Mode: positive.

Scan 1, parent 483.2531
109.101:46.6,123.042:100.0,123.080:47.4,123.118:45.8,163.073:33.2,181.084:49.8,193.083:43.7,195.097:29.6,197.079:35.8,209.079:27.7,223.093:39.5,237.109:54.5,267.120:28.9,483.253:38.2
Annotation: Low-mass fragments fit 109.101 C8H13+. Retention time: 584 s.

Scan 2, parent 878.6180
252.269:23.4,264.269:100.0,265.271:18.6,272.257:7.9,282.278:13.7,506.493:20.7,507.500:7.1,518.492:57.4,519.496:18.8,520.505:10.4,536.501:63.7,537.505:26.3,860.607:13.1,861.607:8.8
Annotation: Tentatively the lipid Hex2Cer 34:1;O3 (C46H87NO14, [M+H]+). Retention time: 588 s.
Fragment ions: m/z 252.269 C17H34N+; m/z 264.269 C18H34N+; m/z 272.257 C16H34NO2+; m/z 282.278 C18H36NO+; m/z 506.493 C33H64NO2+; m/z 518.492 C34H64NO2+; m/z 536.501 C34H66NO3+; m/z 860.607 C46H86NO13+ loss of H2O

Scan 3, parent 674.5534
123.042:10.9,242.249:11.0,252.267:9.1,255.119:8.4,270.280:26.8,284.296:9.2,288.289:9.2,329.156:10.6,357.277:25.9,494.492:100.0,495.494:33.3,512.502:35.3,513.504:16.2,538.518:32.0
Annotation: Ion C38H76NO8+, likely [M+H]+ of C38H75NO8; structure open. Likely class: Sphingolipids. Retention time: 589 s.
Fragment ions: m/z 242.249 C15H32NO+; m/z 252.267 C17H34N+; m/z 270.280 C17H36NO+; m/z 284.296 C18H38NO+; m/z 288.289 C17H38NO2+; m/z 357.277 C24H37O2+; m/z 494.492 C32H64NO2+ loss of C6H12O6; m/z 512.502 C32H66NO3+ loss of C6H10O5; m/z 538.518 C34H68NO3+ loss of C4H8O5

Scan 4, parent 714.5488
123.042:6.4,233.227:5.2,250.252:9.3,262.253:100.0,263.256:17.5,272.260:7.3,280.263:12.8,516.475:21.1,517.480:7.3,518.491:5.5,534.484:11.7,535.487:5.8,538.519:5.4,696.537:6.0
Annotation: Tentatively the lipid HexCer 34:2;O3 (C40H75NO9, [M+H]+). Retention time: 590 s.
Fragment ions: m/z 233.227 C17H29+; m/z 250.252 C17H32N+; m/z 262.253 C18H32N+; m/z 272.260 C16H34NO2+; m/z 280.263 C18H34NO+; m/z 518.491 C34H64NO2+ loss of C6H12O7; m/z 538.519 C34H68NO3+ loss of C6H8O6; m/z 696.537 C40H74NO8+ loss of H2O

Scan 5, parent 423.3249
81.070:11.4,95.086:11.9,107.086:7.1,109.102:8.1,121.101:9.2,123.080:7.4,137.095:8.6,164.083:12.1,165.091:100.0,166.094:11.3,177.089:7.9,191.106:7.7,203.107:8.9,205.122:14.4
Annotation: Tentative composition C29H43O2+. Likely class: Prenol lipids. Retention time: 597 s.
Chance of each structure: Vatiquinone, CC(C)=CCCC(C)=CCCC(C)=CCCC(C)(O)CCC1=C(C)C(=O)C(C)=C(C)C1=O as [M+H-H2O]+ 7%; CC(C=CC1C(C)CCCC1(C)C)=CC=CC1(C)CCc2c(C)c(O)c(C)c(C)c2O1 as [M+H]+ 6%; CC(C)=CCCC(C)=CCCC(C)=CC=CC1(C)CCc2c(C)c(O)c(C)c(C)c2O1 as [M+H]+ (in silico) 4%; not listed 83%
Fragment ions: m/z 81.070 C6H9+; m/z 95.086 C7H11+; m/z 107.086 C8H11+; m/z 109.102 C8H13+; m/z 121.101 C9H13+; m/z 137.095 C9H13O+; m/z 164.083 C10H12O2+•; m/z 165.091 C10H13O2+; m/z 191.106 C12H15O2+; m/z 203.107 C13H15O2+; m/z 205.122 C13H17O2+

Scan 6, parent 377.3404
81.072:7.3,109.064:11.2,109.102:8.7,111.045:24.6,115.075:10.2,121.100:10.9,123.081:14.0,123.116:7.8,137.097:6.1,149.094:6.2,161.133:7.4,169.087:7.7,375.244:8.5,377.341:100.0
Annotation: Tentative composition C25H45O2+. Retention time: 598 s.
Chance of each structure for C25H44O2 [M+H]+: 5-Nonadecylresorcinol, CCCCCCCCCCCCCCCCCCCc1cc(O)cc(O)c1 7%; 5-butyl-1-ethoxy-5-(2-undecoxyethenyl)cyclohexa-1,3-diene, CCCCCCCCCCCOC=CC1(CCCC)C=CC=C(OCC)C1 3%; not listed 90%
Fragment ions: m/z 109.064 C7H9O+; m/z 109.102 C8H13+; m/z 111.045 C6H7O2+; m/z 115.075 C6H11O2+; m/z 123.116 C9H15+; m/z 137.097 C9H13O+; m/z 161.133 C12H17+; m/z 377.341 C25H45O2+ precursor

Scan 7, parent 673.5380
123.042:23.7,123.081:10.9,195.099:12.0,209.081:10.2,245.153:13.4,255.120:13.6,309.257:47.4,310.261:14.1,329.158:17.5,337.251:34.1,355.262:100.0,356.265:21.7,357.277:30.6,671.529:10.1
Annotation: Tentative composition C42H73O6+. Another ion of the same compound would help confirm this. Retention time: 599 s.
Fragment ions: m/z 209.081 C11H13O4+; m/z 245.153 C16H21O2+; m/z 309.257 C23H33+; m/z 337.251 C24H33O+; m/z 355.262 C24H35O2+; m/z 357.277 C24H37O2+

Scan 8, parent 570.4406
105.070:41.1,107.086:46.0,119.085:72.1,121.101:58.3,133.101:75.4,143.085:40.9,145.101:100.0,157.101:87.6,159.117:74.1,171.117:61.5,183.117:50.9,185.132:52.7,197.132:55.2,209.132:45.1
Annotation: Low-mass fragments fit 171.117 C13H15+, 159.117 C12H15+, 157.101 C12H13+, 145.101 C11H13+, 143.085 C11H11+, 133.101 C10H13+, 121.101 C9H13+, 119.085 C9H11+, 107.086 C8H11+, 105.070 C8H9+. Retention time: 602 s.

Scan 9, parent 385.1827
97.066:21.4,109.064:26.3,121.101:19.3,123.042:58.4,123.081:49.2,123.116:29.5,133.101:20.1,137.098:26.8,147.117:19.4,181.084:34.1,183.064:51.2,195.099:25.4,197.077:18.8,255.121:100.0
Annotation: Low-mass fragments fit 147.117 C11H15+, 133.101 C10H13+, 123.116 C9H15+, 121.101 C9H13+, 97.066 C6H9O+. Tentative formulas, best first: C17H30NaO8+ (83% of fragment height). Retention time: 604 s.

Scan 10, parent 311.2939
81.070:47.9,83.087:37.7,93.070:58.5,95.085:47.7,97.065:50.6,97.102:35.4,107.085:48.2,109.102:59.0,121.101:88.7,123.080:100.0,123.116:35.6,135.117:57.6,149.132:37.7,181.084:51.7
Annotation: Ion C20H39O2+, likely [M+H]+ of C20H38O2; structure open. Retention time: 607 s.
Fragment ions: m/z 81.070 C6H9+; m/z 93.070 C7H9+; m/z 95.085 C7H11+; m/z 97.065 C6H9O+; m/z 107.085 C8H11+; m/z 109.102 C8H13+; m/z 121.101 C9H13+ loss of C11H26O2; m/z 123.116 C9H15+ loss of C11H24O2; m/z 135.117 C10H15+ loss of C10H24O2; m/z 149.132 C11H17+ loss of C9H22O2

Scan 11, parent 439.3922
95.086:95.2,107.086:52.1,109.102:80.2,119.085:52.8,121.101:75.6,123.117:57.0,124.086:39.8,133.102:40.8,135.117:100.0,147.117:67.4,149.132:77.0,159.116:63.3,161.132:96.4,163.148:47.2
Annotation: Tentative composition C31H51O+. Retention time: 607 s.
Fragment ions: m/z 95.086 C7H11+; m/z 107.086 C8H11+; m/z 109.102 C8H13+; m/z 119.085 C9H11+; m/z 121.101 C9H13+; m/z 123.117 C9H15+; m/z 133.102 C10H13+; m/z 135.117 C10H15+; m/z 147.117 C11H15+; m/z 149.132 C11H17+; m/z 159.116 C12H15+; m/z 161.132 C12H17+; m/z 163.148 C12H19+

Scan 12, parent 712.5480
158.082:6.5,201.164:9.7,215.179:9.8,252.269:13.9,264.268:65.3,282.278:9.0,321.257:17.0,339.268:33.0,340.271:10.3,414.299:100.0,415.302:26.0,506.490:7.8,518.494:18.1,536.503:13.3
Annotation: [M+H]+ of C44H73NO6; a weak lead is CCCCCC=CCC=CCCCCCCCC(=O)OC1CCC2(C)C(CCC3C2CC(O)C2(C)C(C(C)CCC(=O)NCC(=O)O)CCC32)C1 or something close to it. Likely class: Steroids and steroid derivatives. Retention time: 608 s.
Chance of each structure for C44H73NO6 [M+H]+: CCCCCC=CCC=CCCCCCCCC(=O)OC1CCC2(C)C(CCC3C2CC(O)C2(C)C(C(C)CCC(=O)NCC(=O)O)CCC32)C1 63%; not listed 37%
Fragment ions: m/z 158.082 C7H12NO3+; m/z 201.164 C15H21+; m/z 215.179 C16H23+; m/z 252.269 C17H34N+; m/z 264.268 C18H34N+; m/z 282.278 C18H36NO+; m/z 321.257 C24H33+; m/z 339.268 C24H35O+; m/z 414.299 C26H40NO3+; m/z 506.490 C33H64NO2+; m/z 518.494 C34H64NO2+ loss of C10H10O4; m/z 536.503 C34H66NO3+ loss of C10H8O3

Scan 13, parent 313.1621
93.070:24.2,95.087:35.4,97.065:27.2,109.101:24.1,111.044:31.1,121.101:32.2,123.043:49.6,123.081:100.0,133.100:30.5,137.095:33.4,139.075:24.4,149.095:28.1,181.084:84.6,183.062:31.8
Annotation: Tentative composition C14H26NaO6+. The call may need more than this one scan. Retention time: 609 s.
Fragment ions: m/z 93.070 C7H9+; m/z 97.065 C6H9O+; m/z 109.101 C8H13+; m/z 111.044 C6H7O2+; m/z 121.101 C9H13+ loss of C5H13NaO6; m/z 133.100 C10H13+ loss of C4H13NaO6; m/z 137.095 C9H13O+ loss of C5H13NaO5; m/z 139.075 C8H11O2+ loss of C6H15NaO4; m/z 149.095 C10H13O+ loss of C4H13NaO5; m/z 181.084 C8H14NaO3+ loss of C6H12O3; m/z 183.062 C7H12NaO4+ loss of C7H14O2

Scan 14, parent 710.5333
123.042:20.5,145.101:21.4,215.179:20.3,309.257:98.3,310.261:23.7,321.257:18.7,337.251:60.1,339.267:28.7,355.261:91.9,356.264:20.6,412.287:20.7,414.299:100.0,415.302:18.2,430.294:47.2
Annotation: Ion C44H72NO6+, likely [M+H]+ of C44H71NO6; structure open. Likely class: Steroids and steroid derivatives. A better scan would help confirm this. Retention time: 612 s.
Chance of each structure for C44H71NO6 [M+H]+: CCCCCC=CCC=CCCCCCCCC(=O)OC1CCC2(C)C(CCC3C2CC(=O)C2(C)C(C(C)CCC(=O)NCC(=O)O)CCC32)C1 (in silico) 17%; not listed 83%
Fragment ions: m/z 145.101 C11H13+; m/z 215.179 C16H23+; m/z 309.257 C23H33+; m/z 321.257 C24H33+; m/z 337.251 C24H33O+; m/z 339.267 C24H35O+; m/z 355.261 C24H35O2+; m/z 414.299 C26H40NO3+; m/z 430.294 C26H40NO4+

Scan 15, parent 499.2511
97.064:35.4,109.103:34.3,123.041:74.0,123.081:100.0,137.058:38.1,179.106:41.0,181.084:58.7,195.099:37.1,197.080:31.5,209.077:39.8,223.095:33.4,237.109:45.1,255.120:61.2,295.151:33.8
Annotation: Tentative composition C23H40NaO10+. Retention time: 613 s.
Fragment ions: m/z 97.064 C6H9O+; m/z 137.058 C6H10NaO2+; m/z 179.106 C11H15O2+; m/z 181.084 C8H14NaO3+; m/z 195.099 C9H16NaO3+; m/z 197.080 C8H14NaO4+; m/z 223.095 C10H16NaO4+; m/z 237.109 C11H18NaO4+; m/z 255.120 C11H20NaO5+; m/z 295.151 C14H24NaO5+

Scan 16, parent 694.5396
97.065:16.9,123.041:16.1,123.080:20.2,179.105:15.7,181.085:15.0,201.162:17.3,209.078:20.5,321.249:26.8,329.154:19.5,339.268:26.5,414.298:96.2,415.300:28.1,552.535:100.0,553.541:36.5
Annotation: Unknown. Retention time: 615 s.

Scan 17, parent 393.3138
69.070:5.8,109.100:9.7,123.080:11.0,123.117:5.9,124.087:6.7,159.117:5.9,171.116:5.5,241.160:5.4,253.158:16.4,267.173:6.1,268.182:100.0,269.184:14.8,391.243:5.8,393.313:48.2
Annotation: Tentative formulas, best first: C28H41O+ (74% of fragment height). Under C28H41O+: fragments: 267.173 C19H23O+, 253.158 C18H21O+, 241.160 C17H21O+, 171.116 C13H15+, 159.117 C12H15+, 123.117 C9H15+, 109.100 C8H13+, 69.070 C5H9+. Retention time: 617 s.

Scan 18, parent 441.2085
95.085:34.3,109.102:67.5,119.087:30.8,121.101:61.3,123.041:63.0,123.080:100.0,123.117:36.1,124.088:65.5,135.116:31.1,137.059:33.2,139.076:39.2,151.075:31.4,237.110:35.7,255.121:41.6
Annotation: Tentative composition C20H34NaO9+. A better scan would help confirm this. Retention time: 617 s.
Fragment ions: m/z 95.085 C7H11+; m/z 109.102 C8H13+; m/z 121.101 C9H13+; m/z 123.117 C9H15+; m/z 137.059 C8H9O2+; m/z 139.076 C8H11O2+; m/z 151.075 C9H11O2+; m/z 237.110 C11H18NaO4+; m/z 255.121 C11H20NaO5+ loss of C9H14O4

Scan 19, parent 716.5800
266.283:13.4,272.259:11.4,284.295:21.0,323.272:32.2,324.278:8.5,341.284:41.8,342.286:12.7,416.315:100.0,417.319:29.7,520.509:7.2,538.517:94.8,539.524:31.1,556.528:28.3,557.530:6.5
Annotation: Ion C44H78NO6+, likely [M+H]+ of C44H77NO6; structure open. Retention time: 622 s.
Chance of each structure for C44H77NO6 [M+H]+: CCCCCCC(O)CCCCCCCCCCC(=O)OC1CCC2(C)C(CCC3C2CCC2(C)C(C(C)CCC(=O)NCC(=O)O)CCC32)C1 (in silico) 16%; CCCCCCC(O)CCCCCCCCCCC(=O)OC1CC2C(CCC3CCCCC32C)C2CCC(C(C)CCC(=O)NCC(=O)O)C12C (in silico) 4%; not listed 80%
Fragment ions: m/z 266.283 C18H36N+; m/z 272.259 C16H34NO2+; m/z 284.295 C18H38NO+; m/z 323.272 C24H35+; m/z 341.284 C24H37O+; m/z 416.315 C26H42NO3+; m/z 520.509 C34H66NO2+ loss of C10H12O4; m/z 538.517 C34H68NO3+ loss of C10H10O3; m/z 556.528 C34H70NO4+ loss of C10H8O2

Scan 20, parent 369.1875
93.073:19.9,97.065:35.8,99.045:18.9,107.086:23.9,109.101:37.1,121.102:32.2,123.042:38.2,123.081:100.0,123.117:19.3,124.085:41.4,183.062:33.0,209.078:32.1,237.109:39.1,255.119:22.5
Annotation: Ion C17H30NaO7+, likely [M+Na]+ of C17H30O7; structure open. A better scan would help confirm this. Retention time: 625 s.
Fragment ions: m/z 97.065 C6H9O+; m/z 99.045 C5H7O2+; m/z 107.086 C8H11+; m/z 109.101 C8H13+; m/z 121.102 C9H13+; m/z 123.117 C9H15+; m/z 183.062 C7H12NaO4+ loss of C10H18O3; m/z 209.078 C9H14NaO4+ loss of C8H16O3; m/z 237.109 C11H18NaO4+ loss of C6H12O3

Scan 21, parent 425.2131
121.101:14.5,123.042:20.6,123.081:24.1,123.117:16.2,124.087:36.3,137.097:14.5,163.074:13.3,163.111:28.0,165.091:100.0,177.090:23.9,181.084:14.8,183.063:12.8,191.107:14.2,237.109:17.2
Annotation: Ion C20H34NaO8+, likely [M+Na]+ of C20H34O8; structure open. A better scan would help confirm this. Retention time: 626 s.
Fragment ions: m/z 121.101 C9H13+; m/z 123.117 C9H15+; m/z 163.111 C11H15O+; m/z 165.091 C10H13O2+; m/z 177.090 C11H13O2+; m/z 181.084 C8H14NaO3+; m/z 183.063 C7H12NaO4+; m/z 191.107 C12H15O2+; m/z 237.109 C11H18NaO4+ loss of C9H16O4

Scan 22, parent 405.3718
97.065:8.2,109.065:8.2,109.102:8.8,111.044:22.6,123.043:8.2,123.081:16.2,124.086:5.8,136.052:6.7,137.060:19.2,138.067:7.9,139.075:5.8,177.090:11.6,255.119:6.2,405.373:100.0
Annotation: Tentative formulas, best first: C27H49O2+ (79% of fragment height). Under C27H49O2+: main product ions: 139.075 C8H11O2+, 137.060 C8H9O2+, 111.044 C6H7O2+, 109.102 C8H13+, 109.065 C7H9O+, 97.065 C6H9O+. Retention time: 626 s.

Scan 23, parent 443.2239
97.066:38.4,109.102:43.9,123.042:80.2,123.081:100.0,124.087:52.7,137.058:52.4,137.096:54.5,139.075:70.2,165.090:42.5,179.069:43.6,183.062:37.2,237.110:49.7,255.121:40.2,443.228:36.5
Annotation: Tentative composition C20H36NaO9+. A better scan would help confirm this. Retention time: 627 s.
Fragment ions: m/z 97.066 C6H9O+; m/z 109.102 C8H13+; m/z 137.058 C6H10NaO2+; m/z 137.096 C9H13O+; m/z 139.075 C8H11O2+; m/z 165.090 C10H13O2+; m/z 179.069 C8H12NaO3+; m/z 183.062 C7H12NaO4+; m/z 237.110 C11H18NaO4+; m/z 255.121 C11H20NaO5+ loss of C9H16O4; m/z 443.228 C20H36NaO9+ precursor

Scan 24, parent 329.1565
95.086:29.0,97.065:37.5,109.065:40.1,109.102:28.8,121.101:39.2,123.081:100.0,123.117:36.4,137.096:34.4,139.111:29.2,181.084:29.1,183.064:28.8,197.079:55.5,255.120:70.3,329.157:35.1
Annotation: Low-mass fragments fit 123.117 C9H15+, 121.101 C9H13+, 109.102 C8H13+, 95.086 C7H11+. Retention time: 630 s.

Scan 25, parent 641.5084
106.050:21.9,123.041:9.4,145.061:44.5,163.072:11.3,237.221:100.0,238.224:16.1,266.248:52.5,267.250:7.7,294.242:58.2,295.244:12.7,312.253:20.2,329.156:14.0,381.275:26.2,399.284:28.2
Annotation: Ion C36H69N2O7+, likely [M+H]+ of C36H68N2O7; structure open. Likely class: Carboxylic acids and derivatives. Retention time: 630 s.
Chance of each structure for C36H68N2O7 [M+H]+: NAGlySer 15:0/16:0, CCCCCCCCCCCCCCC(=O)OC(CCCCCCCC)CCCCCCC(=O)NCC(=O)NC(CO)C(=O)O 23%; CC(C)CCCCCCCCCCCC(=O)OC(CCCCCCCCCCC(C)C)CC(=O)NCC(=O)NC(CO)C(=O)O 18%; Topostin D (D640), CCCCCCCCCCCCCC(CC(=O)NCC(=O)NC(CO)C(=O)O)OC(=O)CCCCCCCCCCCC(C)C 11%; not listed 48%
Fragment ions: m/z 106.050 C3H8NO3+; m/z 145.061 C5H9N2O3+; m/z 237.221 C16H29O+; m/z 266.248 C17H32NO+; m/z 294.242 C18H32NO2+; m/z 312.253 C18H34NO3+; m/z 381.275 C21H37N2O4+; m/z 399.284 C21H39N2O5+

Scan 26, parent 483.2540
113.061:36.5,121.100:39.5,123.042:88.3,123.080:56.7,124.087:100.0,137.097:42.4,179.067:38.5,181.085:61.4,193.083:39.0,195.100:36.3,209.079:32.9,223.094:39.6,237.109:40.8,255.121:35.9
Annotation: Low-mass fragments fit 137.097 C9H13O+, 121.100 C9H13+, 113.061 C6H9O2+. Retention time: 631 s.

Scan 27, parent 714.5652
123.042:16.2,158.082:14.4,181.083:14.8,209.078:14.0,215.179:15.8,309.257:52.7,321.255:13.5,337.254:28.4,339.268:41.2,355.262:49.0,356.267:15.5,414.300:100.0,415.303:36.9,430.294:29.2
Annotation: Ion C44H76NO6+, likely [M+H]+ of C44H75NO6; structure open. Retention time: 634 s.
Chance of each structure for C44H75NO6 [M+H]+: CCCCCCCCCCCCCCCCCC(=O)OC1CCC2(C)C(CCC3C2CC(=O)C2(C)C(C(C)CCC(=O)NCC(=O)O)CCC32)C1 (in silico) 16%; not listed 84%
Fragment ions: m/z 158.082 C7H12NO3+; m/z 215.179 C16H23+; m/z 309.257 C23H33+; m/z 337.254 C24H33O+; m/z 339.268 C24H35O+; m/z 355.262 C24H35O2+; m/z 414.300 C26H40NO3+; m/z 430.294 C26H40NO4+

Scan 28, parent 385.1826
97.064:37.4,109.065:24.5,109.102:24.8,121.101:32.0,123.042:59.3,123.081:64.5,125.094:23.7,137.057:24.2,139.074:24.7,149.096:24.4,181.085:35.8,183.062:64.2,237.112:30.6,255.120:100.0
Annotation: Tentative composition C17H30NaO8+. Another ion of the same compound would help confirm this. Retention time: 635 s.
Fragment ions: m/z 97.064 C6H9O+; m/z 109.065 C7H9O+; m/z 109.102 C8H13+; m/z 121.101 C9H13+; m/z 125.094 C6H14NaO+; m/z 137.057 C6H10NaO2+; m/z 139.074 C6H12NaO2+; m/z 149.096 C10H13O+; m/z 181.085 C10H13O3+; m/z 183.062 C7H12NaO4+; m/z 255.120 C11H20NaO5+ loss of C6H10O3

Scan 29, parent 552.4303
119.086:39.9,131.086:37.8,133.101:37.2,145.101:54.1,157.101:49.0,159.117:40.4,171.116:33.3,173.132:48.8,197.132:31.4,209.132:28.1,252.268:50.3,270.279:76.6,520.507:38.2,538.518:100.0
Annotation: Low-mass fragments fit 173.132 C13H17+, 171.116 C13H15+, 159.117 C12H15+, 157.101 C12H13+, 145.101 C11H13+, 133.101 C10H13+, 131.086 C10H11+, 119.086 C9H11+. Retention time: 636 s.

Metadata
Organism listed for the study: Homo sapiens
Acquired on: maXis
Sample: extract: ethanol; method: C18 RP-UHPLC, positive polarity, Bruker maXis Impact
Study: CIAO C18-LC-MS/MS Positive Polarity
